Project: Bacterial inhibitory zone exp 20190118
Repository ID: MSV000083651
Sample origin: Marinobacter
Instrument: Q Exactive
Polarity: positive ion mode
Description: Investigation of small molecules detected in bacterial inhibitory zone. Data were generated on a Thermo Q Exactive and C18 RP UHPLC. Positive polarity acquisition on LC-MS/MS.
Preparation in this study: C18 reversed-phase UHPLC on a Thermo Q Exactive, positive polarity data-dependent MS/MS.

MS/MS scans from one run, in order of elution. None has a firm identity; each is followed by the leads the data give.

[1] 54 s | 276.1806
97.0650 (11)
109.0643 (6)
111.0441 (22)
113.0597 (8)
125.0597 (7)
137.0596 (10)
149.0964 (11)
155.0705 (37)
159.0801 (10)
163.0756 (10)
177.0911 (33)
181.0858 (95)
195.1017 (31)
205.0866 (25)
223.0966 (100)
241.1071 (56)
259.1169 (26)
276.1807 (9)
Ion formula probably C13H26NO5+. The call may need more than this one scan. Much of the strong signal is not assigned to this ion.

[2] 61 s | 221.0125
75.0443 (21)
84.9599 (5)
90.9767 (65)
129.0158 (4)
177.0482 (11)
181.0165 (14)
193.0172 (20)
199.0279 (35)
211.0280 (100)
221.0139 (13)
Losses from the precursor: CO to 193.0172. By mass alone: 75.0443 C3H7O2+.

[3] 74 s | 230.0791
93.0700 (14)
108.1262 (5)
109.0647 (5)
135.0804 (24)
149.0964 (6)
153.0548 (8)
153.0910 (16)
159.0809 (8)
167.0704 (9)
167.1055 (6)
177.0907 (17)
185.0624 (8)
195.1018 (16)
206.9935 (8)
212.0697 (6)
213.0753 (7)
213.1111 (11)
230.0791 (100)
C11H13NNaO3+; most likely C11H13NO3 as [M+Na]+. No structure assigned. A better scan would help confirm this. (p = 0.74).
Assigned peaks: 93.0700 C7H9+ loss of C4H4NNaO3; 109.0647 C7H9O+ loss of C4H4NNaO2; 135.0804 C9H11O+ loss of C2H2NNaO2; 149.0964 C10H13O+ loss of CNNaO2; 153.0548 C8H9O3+ loss of C3H4NNa; 153.0910 C9H13O2+ loss of C2NNaO; 159.0809 C11H11O+ loss of H2NNaO2; 167.0704 C9H11O3+ loss of C2H2NNa; 177.0907 C11H13O2+ loss of NNaO; 212.0697 C11H11NNaO2+ loss of H2O; 230.0791 C11H13NNaO3+ (precursor)

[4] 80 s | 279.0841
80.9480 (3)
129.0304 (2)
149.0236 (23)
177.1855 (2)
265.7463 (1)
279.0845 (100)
Ion formula probably C12H16NaO6+. This ion alone may not settle the call. (p = 0.81).
Assigned peaks: 129.0304 C7H6NaO+ loss of C5H10O5; 149.0236 C8H5O3+ loss of C4H11NaO3; 279.0845 C12H16NaO6+ (precursor)

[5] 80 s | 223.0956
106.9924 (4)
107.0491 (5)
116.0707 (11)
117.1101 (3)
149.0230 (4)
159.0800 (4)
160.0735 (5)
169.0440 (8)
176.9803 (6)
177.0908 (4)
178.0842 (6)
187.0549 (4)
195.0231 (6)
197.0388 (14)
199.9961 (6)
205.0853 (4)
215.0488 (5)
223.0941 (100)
Ion formula probably C10H16NaO4+. This ion alone may not settle the call.

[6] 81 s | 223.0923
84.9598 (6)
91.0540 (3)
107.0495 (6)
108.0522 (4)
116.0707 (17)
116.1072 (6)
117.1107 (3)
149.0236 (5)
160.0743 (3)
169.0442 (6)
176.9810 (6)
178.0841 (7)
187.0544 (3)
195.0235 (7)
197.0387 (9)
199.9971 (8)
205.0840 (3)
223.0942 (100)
Ion formula probably C10H16NaO4+. This ion alone may not settle the call.

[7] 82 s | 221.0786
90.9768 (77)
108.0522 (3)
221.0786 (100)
Composition C10H14NaO4+; not identified further. This ion alone may not settle the call.

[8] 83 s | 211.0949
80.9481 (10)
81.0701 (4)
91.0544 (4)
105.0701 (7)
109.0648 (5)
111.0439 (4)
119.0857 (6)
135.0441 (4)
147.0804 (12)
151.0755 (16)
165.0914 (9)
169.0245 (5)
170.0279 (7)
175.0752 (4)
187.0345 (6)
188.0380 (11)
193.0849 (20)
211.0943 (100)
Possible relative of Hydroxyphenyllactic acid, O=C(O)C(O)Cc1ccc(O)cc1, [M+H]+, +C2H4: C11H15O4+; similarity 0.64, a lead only. Ranked ion formulas (unconfirmed): C11H15O4+ 0.68. The first would be C11H14O4 as [M+H]+. If C11H15O4+: fragments: 193.0849 C11H13O3+, 175.0752 C11H11O2+, 165.0914 C10H13O2+, 151.0755 C9H11O2+, 147.0804 C10H11O+, 135.0441 C8H7O2+, 119.0857 C9H11+, 111.0439 C6H7O2+, 109.0648 C7H9O+, 105.0701 C8H9+, 91.0544 C7H7+, 81.0701 C6H9+. Losses from the precursor: H2O to 193.0849, 2 H2O to 175.0752, CH2O2 + H2O to 147.0804.
